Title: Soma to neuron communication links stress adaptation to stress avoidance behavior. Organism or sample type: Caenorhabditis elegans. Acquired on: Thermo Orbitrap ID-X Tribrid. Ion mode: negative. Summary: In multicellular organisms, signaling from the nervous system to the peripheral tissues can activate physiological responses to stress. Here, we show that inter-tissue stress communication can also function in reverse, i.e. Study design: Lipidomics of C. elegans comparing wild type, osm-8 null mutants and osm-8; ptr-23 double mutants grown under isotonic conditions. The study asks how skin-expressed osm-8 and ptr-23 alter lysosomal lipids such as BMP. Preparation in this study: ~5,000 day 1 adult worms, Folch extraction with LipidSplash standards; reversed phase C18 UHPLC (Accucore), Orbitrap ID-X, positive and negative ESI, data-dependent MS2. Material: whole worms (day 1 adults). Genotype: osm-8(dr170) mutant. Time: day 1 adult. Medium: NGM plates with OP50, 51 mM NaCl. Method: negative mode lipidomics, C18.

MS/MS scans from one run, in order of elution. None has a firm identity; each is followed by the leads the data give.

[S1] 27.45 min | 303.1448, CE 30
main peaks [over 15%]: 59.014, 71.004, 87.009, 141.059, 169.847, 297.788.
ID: Ion formula probably C14H23O7-. The spectrum may be mixed.
Fragment ions: 59.014 C2H3O2- | 87.009 C3H3O3-

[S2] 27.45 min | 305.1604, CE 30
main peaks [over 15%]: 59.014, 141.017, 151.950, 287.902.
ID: Ion formula probably C14H25O7-. Some main peaks are unassigned, so the spectrum may be mixed. The spectrum may be mixed.

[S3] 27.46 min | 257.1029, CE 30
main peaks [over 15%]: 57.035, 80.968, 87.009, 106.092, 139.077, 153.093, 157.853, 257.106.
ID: Ion formula probably C12H17O6-. The spectrum may be mixed.
Fragment ions: 57.035 C3H5O- | 87.009 C3H3O3- | 139.077 C8H11O2- | 153.093 C9H13O2- | 257.106 C12H17O6- precursor

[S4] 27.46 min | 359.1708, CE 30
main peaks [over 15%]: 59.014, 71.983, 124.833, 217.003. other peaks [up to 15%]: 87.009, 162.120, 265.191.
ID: Ion formula probably C17H27O8-.
Fragment ions: 59.014 C2H3O2- | 87.009 C3H3O3-

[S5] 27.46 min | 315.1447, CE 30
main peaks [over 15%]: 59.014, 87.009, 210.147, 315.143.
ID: Ion formula probably C15H23O7-. This scan alone may not settle the call.
Fragment ions: 59.014 C2H3O2- | 87.009 C3H3O3- | 315.143 C15H23O7- precursor

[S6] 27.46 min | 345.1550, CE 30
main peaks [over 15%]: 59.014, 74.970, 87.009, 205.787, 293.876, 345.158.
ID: Tentative formulas, best first: C16H25O8-, score 0.72. Under C16H25O8-: peaks explained: 87.009 C3H3O3-, 59.014 C2H3O2-.

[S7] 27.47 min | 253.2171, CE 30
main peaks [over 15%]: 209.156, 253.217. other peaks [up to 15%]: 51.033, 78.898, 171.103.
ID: Ion C16H29O2-, likely [M-H]- of C16H30O2; structure open. The spectrum may be mixed.

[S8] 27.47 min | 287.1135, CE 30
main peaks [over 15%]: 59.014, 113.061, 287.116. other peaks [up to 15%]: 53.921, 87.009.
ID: Ion formula probably C13H19O7-.
Fragment ions: 59.014 C2H3O2- | 87.009 C3H3O3- | 113.061 C6H9O2- | 287.116 C13H19O7- precursor

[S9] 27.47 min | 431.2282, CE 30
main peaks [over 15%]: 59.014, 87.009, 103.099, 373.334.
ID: Ion formula probably C21H35O9-.
Fragment ions: 59.014 C2H3O2- | 87.009 C3H3O3-

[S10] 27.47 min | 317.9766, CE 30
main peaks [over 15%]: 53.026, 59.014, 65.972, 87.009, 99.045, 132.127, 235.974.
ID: No confident match or formula. The spectrum may be mixed.

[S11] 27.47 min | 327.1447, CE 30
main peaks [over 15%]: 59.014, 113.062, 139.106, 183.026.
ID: Ion formula probably C16H23O7-. The spectrum may be mixed.

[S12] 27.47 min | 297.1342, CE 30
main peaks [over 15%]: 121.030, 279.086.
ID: Ion formula probably C15H21O6-. This scan alone may not settle the call. The spectrum may be mixed.
Fragment ions: 121.030 C7H5O2-

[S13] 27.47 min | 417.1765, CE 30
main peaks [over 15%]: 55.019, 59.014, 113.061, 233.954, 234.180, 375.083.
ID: The ion is C19H29O10-. This scan alone may not settle the call. The spectrum may be mixed.
Fragment ions: 55.019 C3H3O- | 59.014 C2H3O2- | 113.061 C6H9O2-

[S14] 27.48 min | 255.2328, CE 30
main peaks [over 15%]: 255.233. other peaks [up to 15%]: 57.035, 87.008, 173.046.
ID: Ion formula probably C16H31O2-.

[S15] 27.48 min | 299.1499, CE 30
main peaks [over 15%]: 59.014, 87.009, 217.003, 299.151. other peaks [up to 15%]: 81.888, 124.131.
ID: Ion formula probably C15H23O6-. This ion alone may not settle the call. Some main peaks are unassigned, so the spectrum may be mixed. The spectrum may be mixed.

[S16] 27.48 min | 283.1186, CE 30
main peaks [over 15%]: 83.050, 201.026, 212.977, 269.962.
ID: Ion formula probably C14H19O6-. This scan alone may not settle the call. The spectrum may be mixed.

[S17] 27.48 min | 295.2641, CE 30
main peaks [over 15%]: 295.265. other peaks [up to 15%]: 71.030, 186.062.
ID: Ion formula probably C19H35O2-. This scan alone may not settle the call. The spectrum may be mixed.

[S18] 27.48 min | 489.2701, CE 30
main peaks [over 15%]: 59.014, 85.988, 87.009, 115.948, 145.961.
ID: Ion formula probably C24H41O10-. The spectrum may be mixed.
Fragment ions: 59.014 C2H3O2- | 87.009 C3H3O3-

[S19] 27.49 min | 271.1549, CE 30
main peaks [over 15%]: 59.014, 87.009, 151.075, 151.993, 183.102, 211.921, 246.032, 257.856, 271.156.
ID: The ion is C14H23O5-. This scan alone may not settle the call. The spectrum may be mixed.

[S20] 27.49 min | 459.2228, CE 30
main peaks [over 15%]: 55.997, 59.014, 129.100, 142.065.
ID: Ion formula probably C22H35O10-. Some main peaks are unassigned, so the spectrum may be mixed. The spectrum may be mixed.

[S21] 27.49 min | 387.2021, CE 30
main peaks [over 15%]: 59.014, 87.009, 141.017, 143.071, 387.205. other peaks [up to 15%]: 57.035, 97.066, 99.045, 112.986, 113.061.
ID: Ion formula probably C19H31O8-. The spectrum may be mixed.
Fragment ions: 57.035 C3H5O- | 59.014 C2H3O2- | 87.009 C3H3O3- | 97.066 C6H9O- | 99.045 C5H7O2- | 113.061 C6H9O2- | 143.071 C7H11O3- | 387.205 C19H31O8- precursor

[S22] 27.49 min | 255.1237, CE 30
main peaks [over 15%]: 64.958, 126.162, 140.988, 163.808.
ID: Ion formula probably C13H19O5-. This scan alone may not settle the call. The spectrum may be mixed.

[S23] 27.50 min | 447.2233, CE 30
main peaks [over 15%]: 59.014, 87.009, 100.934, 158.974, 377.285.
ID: Ion formula probably C21H35O10-. Some main peaks are unassigned, so the spectrum may be mixed.

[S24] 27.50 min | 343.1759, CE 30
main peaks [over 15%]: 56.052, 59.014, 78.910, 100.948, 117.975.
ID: The ion is C17H27O7-. The spectrum may be mixed.

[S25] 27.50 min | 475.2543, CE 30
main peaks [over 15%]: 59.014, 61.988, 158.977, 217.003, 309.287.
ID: Ion formula probably C23H39O10-. This ion alone may not settle the call. Some main peaks are unassigned, so the spectrum may be mixed. The spectrum may be mixed.

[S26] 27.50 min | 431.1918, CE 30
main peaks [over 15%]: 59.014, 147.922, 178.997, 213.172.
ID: Ion formula probably C20H31O10-. The spectrum may be mixed.
Fragment ions: 59.014 C2H3O2-

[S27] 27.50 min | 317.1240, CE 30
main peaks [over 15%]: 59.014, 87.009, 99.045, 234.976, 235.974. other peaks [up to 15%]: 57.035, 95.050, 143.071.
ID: Ion formula probably C14H21O8-. This ion alone may not settle the call. The spectrum may be mixed.
Fragment ions: 57.035 C3H5O- | 59.014 C2H3O2- | 87.009 C3H3O3- | 95.050 C6H7O- | 99.045 C5H7O2- | 143.071 C7H11O3-

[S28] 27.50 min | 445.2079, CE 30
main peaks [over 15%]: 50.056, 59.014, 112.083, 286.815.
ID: Ion formula probably C21H33O10-. This scan alone may not settle the call. The spectrum may be mixed.
Fragment ions: 59.014 C2H3O2-

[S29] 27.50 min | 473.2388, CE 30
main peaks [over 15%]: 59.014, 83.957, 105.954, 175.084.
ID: Ion formula probably C23H37O10-. This scan alone may not settle the call. Some main peaks are unassigned, so the spectrum may be mixed. The spectrum may be mixed.

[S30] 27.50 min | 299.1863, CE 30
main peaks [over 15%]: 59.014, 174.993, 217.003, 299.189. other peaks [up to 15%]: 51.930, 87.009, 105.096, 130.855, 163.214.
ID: Ion formula probably C16H27O5-. This ion alone may not settle the call. Some main peaks are unassigned, so the spectrum may be mixed. The spectrum may be mixed.
